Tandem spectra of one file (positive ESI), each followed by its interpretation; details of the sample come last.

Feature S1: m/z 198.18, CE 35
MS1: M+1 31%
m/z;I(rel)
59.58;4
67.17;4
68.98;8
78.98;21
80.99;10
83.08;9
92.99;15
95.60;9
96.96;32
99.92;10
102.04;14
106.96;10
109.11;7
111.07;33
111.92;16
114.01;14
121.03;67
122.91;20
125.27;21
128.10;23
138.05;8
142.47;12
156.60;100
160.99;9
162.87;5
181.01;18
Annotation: Best ion formula, uncertain: C12H24NO+. The call may need more than this one scan. RT 35.7 min.

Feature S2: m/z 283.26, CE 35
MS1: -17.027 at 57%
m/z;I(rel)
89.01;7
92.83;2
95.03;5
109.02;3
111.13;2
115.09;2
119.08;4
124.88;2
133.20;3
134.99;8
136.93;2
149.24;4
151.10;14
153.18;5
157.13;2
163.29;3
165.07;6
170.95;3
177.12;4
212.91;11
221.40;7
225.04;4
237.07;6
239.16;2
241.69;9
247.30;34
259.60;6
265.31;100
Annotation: Best ion formula, uncertain: C18H35O2+. The call may need more than this one scan. RT 35.8 min.

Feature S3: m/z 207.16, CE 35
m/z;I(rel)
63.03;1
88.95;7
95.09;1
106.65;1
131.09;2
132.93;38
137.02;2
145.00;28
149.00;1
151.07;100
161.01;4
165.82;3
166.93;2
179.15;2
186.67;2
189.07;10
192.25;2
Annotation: Best ion formula, uncertain: C10H23O4+. The call may need more than this one scan. RT 35.5 min.

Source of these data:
Instrument: LTQ-FT (Thermo Fisher Scientific)
Sample: blank or medium control
Dataset: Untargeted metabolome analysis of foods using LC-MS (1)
